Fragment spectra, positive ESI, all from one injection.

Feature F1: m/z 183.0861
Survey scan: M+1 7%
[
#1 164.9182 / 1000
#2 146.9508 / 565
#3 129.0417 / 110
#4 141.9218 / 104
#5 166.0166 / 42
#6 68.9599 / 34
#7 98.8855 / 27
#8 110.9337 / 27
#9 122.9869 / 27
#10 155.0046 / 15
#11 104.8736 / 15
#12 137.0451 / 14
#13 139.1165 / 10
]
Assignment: Tentative composition C6H15O6+. This scan alone may not settle the call. Some main peaks are unassigned, so the spectrum may be mixed. It comes off at 26.5 min. Collision energy 35.

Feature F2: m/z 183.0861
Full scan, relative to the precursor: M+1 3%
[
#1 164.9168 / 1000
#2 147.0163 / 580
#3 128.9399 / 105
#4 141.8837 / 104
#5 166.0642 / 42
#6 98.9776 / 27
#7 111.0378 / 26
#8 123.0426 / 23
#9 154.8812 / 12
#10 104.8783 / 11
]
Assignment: Tentative composition C6H15O6+. Some main peaks are unassigned, so the spectrum may be mixed. It comes off at 26.6 min. Collision energy 35.

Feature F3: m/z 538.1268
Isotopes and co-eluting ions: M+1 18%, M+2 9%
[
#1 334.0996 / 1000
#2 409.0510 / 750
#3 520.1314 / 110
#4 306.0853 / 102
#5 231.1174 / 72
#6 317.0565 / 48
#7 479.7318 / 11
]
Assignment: Tentative formulas, best first: C27H25NO9P+ (86% of fragment height). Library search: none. It comes off at 26.7 min. Collision energy 35.

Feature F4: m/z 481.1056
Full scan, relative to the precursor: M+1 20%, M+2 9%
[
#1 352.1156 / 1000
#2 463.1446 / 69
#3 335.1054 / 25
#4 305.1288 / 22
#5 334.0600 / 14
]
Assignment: Tentative formulas, best first: C16H25N4O9S2+ (84% of fragment height). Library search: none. It comes off at 26.8 min. Collision energy 35.

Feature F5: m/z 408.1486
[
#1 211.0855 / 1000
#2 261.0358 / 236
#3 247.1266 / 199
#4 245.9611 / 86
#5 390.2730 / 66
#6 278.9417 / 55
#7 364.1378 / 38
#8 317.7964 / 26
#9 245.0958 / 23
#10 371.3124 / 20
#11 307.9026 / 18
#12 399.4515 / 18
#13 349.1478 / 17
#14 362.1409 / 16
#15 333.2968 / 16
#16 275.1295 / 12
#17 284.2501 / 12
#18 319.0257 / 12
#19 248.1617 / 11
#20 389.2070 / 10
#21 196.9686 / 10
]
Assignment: No confident formula. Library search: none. It comes off at 26.9 min. Collision energy 35.

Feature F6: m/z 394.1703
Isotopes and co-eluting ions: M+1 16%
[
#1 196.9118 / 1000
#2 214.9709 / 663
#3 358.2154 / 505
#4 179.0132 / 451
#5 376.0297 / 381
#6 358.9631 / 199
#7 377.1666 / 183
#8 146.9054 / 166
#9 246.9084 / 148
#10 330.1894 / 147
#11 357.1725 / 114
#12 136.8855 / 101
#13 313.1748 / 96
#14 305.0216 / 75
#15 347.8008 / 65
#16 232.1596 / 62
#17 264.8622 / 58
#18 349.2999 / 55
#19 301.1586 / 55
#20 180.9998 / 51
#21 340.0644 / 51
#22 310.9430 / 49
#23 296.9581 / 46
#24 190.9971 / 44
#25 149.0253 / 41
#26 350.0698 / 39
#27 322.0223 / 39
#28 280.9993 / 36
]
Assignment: Tentative composition C16H28NO10+. Some main peaks are unassigned, so the spectrum may be mixed. It comes off at 27.0 min. Collision energy 35.

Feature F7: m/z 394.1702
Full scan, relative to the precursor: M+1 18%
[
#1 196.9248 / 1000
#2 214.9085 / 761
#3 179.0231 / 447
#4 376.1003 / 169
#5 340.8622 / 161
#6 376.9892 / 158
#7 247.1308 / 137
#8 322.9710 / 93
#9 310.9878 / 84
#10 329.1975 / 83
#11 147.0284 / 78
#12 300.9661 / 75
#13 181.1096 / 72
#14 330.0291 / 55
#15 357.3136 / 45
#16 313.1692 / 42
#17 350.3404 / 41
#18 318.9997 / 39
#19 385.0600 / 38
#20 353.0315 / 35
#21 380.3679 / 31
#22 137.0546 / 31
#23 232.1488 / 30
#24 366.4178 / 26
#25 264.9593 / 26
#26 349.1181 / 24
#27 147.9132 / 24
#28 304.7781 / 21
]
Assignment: Tentative composition C16H28NO10+. This scan alone may not settle the call. Some main peaks are unassigned, so the spectrum may be mixed. It comes off at 27.2 min. Collision energy 35.

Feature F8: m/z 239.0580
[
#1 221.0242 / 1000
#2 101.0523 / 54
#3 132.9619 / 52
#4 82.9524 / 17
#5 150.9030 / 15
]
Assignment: Tentative formulas, best first: C11H12ClN2O2+ (59% of fragment height). If right, neutral C11H11ClN2O2, [M+H]+. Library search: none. It comes off at 27.5 min. Collision energy 35.

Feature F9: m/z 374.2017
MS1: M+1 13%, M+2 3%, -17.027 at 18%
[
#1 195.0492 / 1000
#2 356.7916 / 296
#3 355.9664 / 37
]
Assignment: Tentative composition C14H32NO10+. This ion alone may not settle the call. (p = 0.71). It comes off at 28.7 min. Collision energy 35.

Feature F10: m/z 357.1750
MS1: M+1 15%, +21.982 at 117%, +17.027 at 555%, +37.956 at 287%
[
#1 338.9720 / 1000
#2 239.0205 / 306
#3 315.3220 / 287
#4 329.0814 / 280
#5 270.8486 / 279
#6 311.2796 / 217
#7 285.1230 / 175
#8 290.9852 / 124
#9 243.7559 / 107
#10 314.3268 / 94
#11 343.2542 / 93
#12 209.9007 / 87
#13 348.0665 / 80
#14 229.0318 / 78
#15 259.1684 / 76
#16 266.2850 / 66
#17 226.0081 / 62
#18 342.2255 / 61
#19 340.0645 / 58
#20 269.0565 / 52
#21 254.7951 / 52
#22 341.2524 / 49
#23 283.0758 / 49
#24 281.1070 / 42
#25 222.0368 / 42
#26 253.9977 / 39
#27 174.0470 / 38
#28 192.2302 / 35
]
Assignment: Tentative composition C14H29O10+. This ion alone may not settle the call. Some main peaks are unassigned, so the spectrum may be mixed. It comes off at 28.7 min. Collision energy 35.

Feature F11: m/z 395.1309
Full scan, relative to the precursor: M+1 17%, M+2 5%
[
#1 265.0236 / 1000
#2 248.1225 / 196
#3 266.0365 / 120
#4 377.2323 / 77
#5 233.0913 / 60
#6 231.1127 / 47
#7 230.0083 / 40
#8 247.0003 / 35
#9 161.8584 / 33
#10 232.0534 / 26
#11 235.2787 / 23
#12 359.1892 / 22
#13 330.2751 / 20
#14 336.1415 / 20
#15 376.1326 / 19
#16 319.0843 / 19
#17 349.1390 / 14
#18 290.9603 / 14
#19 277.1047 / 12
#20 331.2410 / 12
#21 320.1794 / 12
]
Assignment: No confident formula. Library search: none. It comes off at 28.8 min. Collision energy 35.

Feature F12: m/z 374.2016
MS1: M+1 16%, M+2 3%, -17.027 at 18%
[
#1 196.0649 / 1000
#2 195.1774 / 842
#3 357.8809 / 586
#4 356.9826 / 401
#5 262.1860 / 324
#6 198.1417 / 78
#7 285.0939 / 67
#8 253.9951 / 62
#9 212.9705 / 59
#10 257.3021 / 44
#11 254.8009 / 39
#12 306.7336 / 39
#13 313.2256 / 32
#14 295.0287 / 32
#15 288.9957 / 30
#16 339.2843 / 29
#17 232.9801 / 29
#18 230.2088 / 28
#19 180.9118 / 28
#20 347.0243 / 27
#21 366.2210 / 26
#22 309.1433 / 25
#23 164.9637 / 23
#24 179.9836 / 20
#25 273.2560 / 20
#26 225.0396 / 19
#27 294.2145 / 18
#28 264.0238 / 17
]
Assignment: Tentative composition C14H32NO10+. This ion alone may not settle the call. Some main peaks are unassigned, so the spectrum may be mixed. It comes off at 28.8 min. Collision energy 35.

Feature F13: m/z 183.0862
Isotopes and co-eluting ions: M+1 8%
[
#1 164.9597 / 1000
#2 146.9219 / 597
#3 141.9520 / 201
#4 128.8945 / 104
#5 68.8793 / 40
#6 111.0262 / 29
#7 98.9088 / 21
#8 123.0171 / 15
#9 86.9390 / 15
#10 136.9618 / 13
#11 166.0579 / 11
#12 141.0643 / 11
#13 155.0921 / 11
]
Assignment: Tentative composition C6H15O6+. Some main peaks are unassigned, so the spectrum may be mixed. It comes off at 28.9 min. Collision energy 35.

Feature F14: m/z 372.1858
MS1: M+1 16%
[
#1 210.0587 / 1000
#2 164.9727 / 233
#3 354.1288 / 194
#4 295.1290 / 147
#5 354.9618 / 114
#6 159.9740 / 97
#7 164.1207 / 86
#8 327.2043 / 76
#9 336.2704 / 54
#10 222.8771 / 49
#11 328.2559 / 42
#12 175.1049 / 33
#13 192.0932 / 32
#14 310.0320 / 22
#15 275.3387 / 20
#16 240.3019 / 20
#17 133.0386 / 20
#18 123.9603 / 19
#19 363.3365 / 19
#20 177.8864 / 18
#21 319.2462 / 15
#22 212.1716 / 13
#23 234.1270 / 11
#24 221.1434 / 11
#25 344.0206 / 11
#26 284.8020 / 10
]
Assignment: Tentative formulas, best first: C17H31N3O2PS+ (48% of fragment height). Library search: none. It comes off at 29.0 min. Collision energy 35.

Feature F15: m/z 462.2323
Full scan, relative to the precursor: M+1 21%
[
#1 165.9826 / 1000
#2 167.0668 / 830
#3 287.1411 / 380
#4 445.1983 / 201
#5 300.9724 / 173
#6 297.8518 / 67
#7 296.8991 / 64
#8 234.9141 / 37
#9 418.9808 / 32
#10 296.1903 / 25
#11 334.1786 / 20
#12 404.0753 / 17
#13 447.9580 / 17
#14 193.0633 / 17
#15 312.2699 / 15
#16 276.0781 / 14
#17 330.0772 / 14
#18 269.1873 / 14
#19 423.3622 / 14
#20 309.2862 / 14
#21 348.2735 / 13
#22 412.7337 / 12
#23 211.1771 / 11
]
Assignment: Tentative formulas, best first: C17H42N3O5P2S+ (58% of fragment height). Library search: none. It comes off at 29.6 min. Collision energy 35.

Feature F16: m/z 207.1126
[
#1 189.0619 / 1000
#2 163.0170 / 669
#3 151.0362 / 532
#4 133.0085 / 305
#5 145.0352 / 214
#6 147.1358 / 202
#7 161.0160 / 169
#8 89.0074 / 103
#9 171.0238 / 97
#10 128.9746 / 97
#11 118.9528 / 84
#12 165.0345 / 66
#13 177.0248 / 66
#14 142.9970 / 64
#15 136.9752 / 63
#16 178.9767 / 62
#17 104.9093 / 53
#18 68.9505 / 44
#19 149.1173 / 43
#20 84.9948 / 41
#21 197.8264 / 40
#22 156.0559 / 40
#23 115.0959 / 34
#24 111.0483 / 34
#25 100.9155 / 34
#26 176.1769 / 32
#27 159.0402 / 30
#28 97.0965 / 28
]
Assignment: Tentative composition C11H15N2O2+. This ion alone may not settle the call. Some main peaks are unassigned, so the spectrum may be mixed. It comes off at 29.8 min. Collision energy 35.

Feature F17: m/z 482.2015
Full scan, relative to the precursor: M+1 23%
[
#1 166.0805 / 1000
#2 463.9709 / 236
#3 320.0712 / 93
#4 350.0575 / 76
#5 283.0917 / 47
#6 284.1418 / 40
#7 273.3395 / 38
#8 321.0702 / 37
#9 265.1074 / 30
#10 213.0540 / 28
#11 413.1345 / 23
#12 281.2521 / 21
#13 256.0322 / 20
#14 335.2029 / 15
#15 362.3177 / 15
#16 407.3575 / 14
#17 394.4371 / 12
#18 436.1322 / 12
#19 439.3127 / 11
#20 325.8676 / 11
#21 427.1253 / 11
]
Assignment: No confident formula. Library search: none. It comes off at 29.9 min. Collision energy 35.

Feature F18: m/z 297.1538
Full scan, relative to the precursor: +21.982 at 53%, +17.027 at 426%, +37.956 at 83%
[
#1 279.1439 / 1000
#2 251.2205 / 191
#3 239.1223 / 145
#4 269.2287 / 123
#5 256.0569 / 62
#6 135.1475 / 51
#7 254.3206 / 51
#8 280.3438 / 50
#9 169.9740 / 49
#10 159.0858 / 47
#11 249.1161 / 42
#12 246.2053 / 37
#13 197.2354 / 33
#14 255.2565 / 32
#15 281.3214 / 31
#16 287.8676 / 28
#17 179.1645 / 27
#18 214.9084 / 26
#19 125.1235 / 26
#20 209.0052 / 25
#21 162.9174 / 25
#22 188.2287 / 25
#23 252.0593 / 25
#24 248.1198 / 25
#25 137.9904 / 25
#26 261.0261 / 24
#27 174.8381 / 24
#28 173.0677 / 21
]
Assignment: Losses from the precursor: H2O to 279.1439. Tentative formulas, best first: C12H25O8+ (19% of fragment height). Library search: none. It comes off at 30.1 min. Collision energy 35.

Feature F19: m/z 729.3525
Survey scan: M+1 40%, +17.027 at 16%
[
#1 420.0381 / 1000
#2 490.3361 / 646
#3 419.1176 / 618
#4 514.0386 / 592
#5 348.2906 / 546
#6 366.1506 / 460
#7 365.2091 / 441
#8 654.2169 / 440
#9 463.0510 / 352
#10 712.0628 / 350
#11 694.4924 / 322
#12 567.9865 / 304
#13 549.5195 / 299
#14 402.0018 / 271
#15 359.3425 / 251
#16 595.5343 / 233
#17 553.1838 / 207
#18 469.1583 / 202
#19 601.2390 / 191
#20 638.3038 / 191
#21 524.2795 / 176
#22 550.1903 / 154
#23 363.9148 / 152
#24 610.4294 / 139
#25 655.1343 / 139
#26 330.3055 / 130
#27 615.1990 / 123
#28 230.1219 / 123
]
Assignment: Tentative formulas, best first: C43H51F2N2O4S+ (61% of fragment height). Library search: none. It comes off at 30.5 min. Collision energy 35.

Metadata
Listed for the study as a whole: Petroselinum crispum, blank sample
Mass spectrometer: LTQ-FT (Thermo Fisher Scientific)
Sample: organism: Petroselinum crispum; treatment: greenhouse grown; cultivar: Paramount; tissue: shoot
Dataset: LC-MS analysis of parsley
